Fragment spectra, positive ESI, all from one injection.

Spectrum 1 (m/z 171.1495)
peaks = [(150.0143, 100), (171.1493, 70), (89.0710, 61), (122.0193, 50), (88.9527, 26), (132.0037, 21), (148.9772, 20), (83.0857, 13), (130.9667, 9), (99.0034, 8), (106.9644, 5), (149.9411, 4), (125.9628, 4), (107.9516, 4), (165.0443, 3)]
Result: Tentative composition C9H19N2O+. The call may need more than this one scan. Much of the strong signal is not assigned to this ion. RT = 3.7 min

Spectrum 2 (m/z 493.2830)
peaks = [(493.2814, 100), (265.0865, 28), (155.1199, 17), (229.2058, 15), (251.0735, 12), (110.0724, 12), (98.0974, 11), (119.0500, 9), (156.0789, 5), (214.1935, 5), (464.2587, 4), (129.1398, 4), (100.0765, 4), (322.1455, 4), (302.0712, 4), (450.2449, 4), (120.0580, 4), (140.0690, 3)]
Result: Tentatively O=C1C2c3cc(ccc3OC2c2ccc(O)cc2)C2CC(O)=NCCCN1CCCCNCCCN2 or a related isomer (C28H36N4O4, [M+H]+). RT = 3.7 min.
Chance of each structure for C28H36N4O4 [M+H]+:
- 37% O=C1C2c3cc(ccc3OC2c2ccc(O)cc2)C2CC(O)=NCCCN1CCCCNCCCN2
- 8% O=C1CC2NCCCCNCCCN(CCCN1)C(=O)C1c3cc2ccc3OC1c1ccc(O)cc1
- 8% O=C1CC2NCCCNCCCCN(CCCN1)C(=O)C=Cc1ccc(O)c(c1)Oc1ccc2cc1
- 6% O=C1CC2NCCCNCCCCN(CCCN1)C(=O)C1c3c(cccc32)OC1c1ccc(O)cc1
- 41% something else
Peaks:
- 98.0974 = C6H12N+
- 100.0765 = C5H10NO+
- 119.0500 = C8H7O+
- 120.0580 = C8H8O+•
- 140.0690 = C5H8N4O+•
- 265.0865 = C17H13O3+
- 322.1455 = C20H20NO3+ (C8H17N3O lost)
- 493.2814 = precursor

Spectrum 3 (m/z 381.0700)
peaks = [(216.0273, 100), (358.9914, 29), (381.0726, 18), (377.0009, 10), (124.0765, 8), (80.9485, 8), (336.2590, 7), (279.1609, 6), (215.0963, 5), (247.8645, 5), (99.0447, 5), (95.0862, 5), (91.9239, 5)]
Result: By mass alone: 124.0765 C7H10NO+, 99.0447 C5H7O2+. RT = 3.8 min

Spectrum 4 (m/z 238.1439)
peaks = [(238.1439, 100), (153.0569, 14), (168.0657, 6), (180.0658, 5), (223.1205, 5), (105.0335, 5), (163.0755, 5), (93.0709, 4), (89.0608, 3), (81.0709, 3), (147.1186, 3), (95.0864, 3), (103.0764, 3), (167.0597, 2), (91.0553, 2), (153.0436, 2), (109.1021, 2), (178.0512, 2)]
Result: Ion C13H20NO3+, likely [M+H]+ of C13H19NO3; structure open. This scan alone may not settle the call. RT = 3.8 min.
Peaks:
- 81.0709 = C6H9+ (C7H11NO3 lost)
- 91.0553 = C7H7+ (C6H13NO3 lost)
- 93.0709 = C7H9+ (C6H11NO3 lost)
- 95.0864 = C7H11+ (C6H9NO3 lost)
- 103.0764 = C5H11O2+ (C8H9NO lost)
- 105.0335 = C7H5O+ (C6H15NO2 lost)
- 109.1021 = C8H13+ (C5H7NO3 lost)
- 163.0755 = C10H11O2+ (C3H9NO lost)
- 168.0657 = C8H10NO3+ (C5H10 lost)
- 180.0658 = C9H10NO3+ (C4H10 lost)
- 223.1205 = C12H17NO3+•
- 238.1439 = precursor

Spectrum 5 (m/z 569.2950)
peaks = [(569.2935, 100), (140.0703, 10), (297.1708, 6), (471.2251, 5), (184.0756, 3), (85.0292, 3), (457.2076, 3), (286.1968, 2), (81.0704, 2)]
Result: By mass alone: 85.0292 C4H5O2+, 81.0704 C6H9+. RT = 3.8 min

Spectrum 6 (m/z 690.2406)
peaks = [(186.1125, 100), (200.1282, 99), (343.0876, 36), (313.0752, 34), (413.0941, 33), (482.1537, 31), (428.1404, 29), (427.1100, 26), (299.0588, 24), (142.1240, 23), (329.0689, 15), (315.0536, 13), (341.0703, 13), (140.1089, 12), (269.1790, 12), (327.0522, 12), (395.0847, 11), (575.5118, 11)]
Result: No annotation. RT = 3.7 min

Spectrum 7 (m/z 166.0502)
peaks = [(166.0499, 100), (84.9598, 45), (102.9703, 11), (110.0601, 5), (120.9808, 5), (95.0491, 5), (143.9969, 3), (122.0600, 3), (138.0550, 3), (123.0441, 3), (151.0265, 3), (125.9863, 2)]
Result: Probably not a sample metabolite as such: calcium adduct ion, CaC2H12N3O3+. RT = 3.7 min

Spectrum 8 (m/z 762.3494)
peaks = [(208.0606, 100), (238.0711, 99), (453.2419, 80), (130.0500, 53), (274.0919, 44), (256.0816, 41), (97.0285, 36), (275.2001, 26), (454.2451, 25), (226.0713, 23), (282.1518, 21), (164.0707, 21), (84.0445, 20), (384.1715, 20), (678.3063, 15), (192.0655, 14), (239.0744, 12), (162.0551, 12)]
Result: By mass alone: 130.0500 C5H8NO3+, 84.0445 C4H6NO+. Possible markers: 84.0445 (glutamate or glutamine fragment). RT = 3.8 min

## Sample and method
Organism: Zea mays
Acquired on: Q-Exactive
Preparation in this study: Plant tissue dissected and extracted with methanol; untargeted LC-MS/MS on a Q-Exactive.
Extract: methanol
Treatment: untreated control
Material: corn plant tissue
Dataset: Corn-Bacillus Interaction V
Tags: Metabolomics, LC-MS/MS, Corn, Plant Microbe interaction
